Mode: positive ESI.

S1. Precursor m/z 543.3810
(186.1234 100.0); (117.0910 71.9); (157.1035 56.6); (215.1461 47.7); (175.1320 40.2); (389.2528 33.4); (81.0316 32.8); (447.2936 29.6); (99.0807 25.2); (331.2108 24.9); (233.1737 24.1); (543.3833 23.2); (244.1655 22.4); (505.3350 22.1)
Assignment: Low-mass fragments fit 117.0910 C6H13O2+, 99.0807 C6H11O+. Observed at 6.9 min.

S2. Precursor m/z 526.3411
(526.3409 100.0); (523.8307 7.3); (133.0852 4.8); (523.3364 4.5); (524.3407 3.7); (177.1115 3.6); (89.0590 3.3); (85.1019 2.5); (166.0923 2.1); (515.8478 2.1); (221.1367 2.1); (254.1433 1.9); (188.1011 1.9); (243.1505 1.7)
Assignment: Low-mass fragments fit 89.0590 C4H9O2+. Observed at 6.9 min.

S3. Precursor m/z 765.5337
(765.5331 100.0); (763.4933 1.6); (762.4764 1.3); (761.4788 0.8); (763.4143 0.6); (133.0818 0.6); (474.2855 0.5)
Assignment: Best ion formula, uncertain: C38H78NaO13+. Another ion of the same compound would help confirm this. Observed at 6.9 min.

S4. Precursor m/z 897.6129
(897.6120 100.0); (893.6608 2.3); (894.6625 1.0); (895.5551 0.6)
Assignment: Best ion formula, uncertain: C44H90NaO16+. Another ion of the same compound would help confirm this. Observed at 7.0 min.

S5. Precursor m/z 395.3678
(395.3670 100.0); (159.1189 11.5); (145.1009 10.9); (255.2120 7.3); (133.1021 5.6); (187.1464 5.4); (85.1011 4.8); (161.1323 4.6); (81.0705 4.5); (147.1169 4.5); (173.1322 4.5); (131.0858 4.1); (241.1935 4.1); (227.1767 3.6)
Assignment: Best ion formula, uncertain: C29H47+. Observed at 6.9 min.

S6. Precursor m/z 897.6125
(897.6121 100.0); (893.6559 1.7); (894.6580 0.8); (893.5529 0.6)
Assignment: Best ion formula, uncertain: C44H90NaO16+. Another ion of the same compound would help confirm this. Observed at 6.9 min.

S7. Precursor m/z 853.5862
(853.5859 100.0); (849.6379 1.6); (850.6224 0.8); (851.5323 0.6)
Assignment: Best ion formula, uncertain: C42H86NaO15+. Another ion of the same compound would help confirm this. Observed at 7.0 min.

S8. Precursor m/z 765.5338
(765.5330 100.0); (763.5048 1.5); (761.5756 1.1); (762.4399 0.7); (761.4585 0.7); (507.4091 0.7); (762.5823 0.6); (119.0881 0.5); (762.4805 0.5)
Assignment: Best ion formula, uncertain: C38H78NaO13+. Another ion of the same compound would help confirm this. Observed at 6.9 min.

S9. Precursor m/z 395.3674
(395.3669 100.0) (C29H47+ (precursor)); (159.1159 14.9) (C12H15+); (145.1013 12.6) (C11H13+); (133.1019 8.8) (C10H13+); (81.0700 8.3) (C6H9+); (147.1163 5.8) (C11H15+); (173.1318 5.0) (C13H17+); (241.1948 4.6) (C18H25+ (loss of C11H22)); (157.1019 4.5); (85.1011 4.2) (C6H13+); (199.1479 3.5) (C15H19+ (loss of C14H28)); (111.1175 3.3) (C8H15+); (125.1318 3.1) (C9H17+); (83.0861 3.0) (C6H11+)
Assignment: Best ion formula, uncertain: C29H47+. Estimated probability 0.88. Observed at 6.9 min.
Chance of each structure: Ikshusterol, CCC(CCC(C)C1CCC2C3C(O)C=C4CC(O)CCC4(C)C3CCC12C)C(C)C as [M+H-2H2O]+, p=19%; Stigmast-4-ene-3,6-diol, CCC(CCC(C)C1CCC2C3CC(O)C4=CC(O)CCC4(C)C3CCC12C)C(C)C as [M+H-2H2O]+, p=4%; CCC(CCC(C)C1CCC2C3C=CC4=CC=CCC4(C)C3CCC12C)C(C)C as [M+H]+, p=4%; other, p=73%

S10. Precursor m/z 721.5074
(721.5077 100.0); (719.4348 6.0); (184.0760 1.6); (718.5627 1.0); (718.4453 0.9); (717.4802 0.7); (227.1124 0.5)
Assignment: Best ion formula, uncertain: C36H74NaO12+. Another ion of the same compound would help confirm this. Observed at 6.9 min.

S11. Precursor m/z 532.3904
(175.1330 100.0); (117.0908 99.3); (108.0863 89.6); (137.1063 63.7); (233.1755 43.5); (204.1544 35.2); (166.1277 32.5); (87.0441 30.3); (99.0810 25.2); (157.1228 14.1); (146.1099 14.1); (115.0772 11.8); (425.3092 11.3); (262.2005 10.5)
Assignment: Low-mass fragments fit 137.1063 C8H13N2+, 117.0908 C6H13O2+, 99.0810 C6H11O+, 87.0441 C4H7O2+. Observed at 6.9 min.

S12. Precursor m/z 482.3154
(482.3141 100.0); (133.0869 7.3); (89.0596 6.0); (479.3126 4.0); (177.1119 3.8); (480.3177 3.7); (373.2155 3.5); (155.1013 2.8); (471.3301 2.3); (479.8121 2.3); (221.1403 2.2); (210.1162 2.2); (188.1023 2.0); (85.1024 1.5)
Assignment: Low-mass fragments fit 89.0596 C4H9O2+. Observed at 6.9 min.

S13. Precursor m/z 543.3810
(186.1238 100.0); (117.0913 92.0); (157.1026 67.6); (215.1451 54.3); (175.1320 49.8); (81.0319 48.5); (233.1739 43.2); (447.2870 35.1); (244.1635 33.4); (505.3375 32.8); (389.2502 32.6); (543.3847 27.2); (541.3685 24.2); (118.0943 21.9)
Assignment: Low-mass fragments fit 117.0913 C6H13O2+. Observed at 6.9 min.

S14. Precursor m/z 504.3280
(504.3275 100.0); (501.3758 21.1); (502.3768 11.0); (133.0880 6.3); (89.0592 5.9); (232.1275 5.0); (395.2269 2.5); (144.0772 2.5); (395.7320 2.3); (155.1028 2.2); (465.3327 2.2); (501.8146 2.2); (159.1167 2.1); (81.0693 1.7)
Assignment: Low-mass fragments fit 159.1167 C12H15+, 89.0592 C4H9O2+, 81.0693 C6H9+. Observed at 6.9 min.

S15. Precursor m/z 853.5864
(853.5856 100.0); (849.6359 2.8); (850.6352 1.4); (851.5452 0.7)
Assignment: Best ion formula, uncertain: C42H86NaO15+. Another ion of the same compound would help confirm this. Observed at 7.0 min.
